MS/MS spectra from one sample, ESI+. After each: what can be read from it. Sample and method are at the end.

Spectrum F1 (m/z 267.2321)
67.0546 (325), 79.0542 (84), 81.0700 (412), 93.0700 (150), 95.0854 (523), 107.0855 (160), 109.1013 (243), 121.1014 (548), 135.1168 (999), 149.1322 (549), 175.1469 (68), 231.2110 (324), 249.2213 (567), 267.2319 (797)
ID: The ion is C17H31O2+. This scan alone may not settle the call. Estimated probability 0.98. tR 498 s.
Peaks:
267.2319 precursor
249.2213 C17H29O+ (loss of H2O)
231.2110 C17H27+ (loss of 2 H2O)
149.1322 C11H17+
135.1168 C10H15+
121.1014 C9H13+
109.1013 C8H13+
107.0855 C8H11+
95.0854 C7H11+
93.0700 C7H9+
81.0700 C6H9+
79.0542 C6H7+
67.0546 C5H7+

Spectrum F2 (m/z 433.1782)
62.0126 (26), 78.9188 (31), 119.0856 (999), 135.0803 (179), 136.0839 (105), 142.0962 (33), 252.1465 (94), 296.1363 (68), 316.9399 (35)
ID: Low-mass fragments fit 135.0803 C9H11O+, 119.0856 C9H11+. No formula scored well. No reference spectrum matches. tR 399 s.

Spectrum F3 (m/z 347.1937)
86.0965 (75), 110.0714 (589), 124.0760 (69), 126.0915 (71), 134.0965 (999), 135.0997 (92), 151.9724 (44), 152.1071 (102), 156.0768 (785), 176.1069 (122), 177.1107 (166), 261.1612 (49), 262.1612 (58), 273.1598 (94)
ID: The ion is C17H28N2NaO4+. This ion alone may not settle the call. tR 147 s.

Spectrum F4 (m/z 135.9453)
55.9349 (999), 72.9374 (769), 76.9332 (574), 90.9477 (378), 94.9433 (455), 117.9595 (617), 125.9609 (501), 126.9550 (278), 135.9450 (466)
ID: Likely inorganic or metal-containing ion. Estimated probability 0.80. tR 745 s.

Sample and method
Source given for the study: environmental samples
Mass spectrometer: Q Exactive
Sample: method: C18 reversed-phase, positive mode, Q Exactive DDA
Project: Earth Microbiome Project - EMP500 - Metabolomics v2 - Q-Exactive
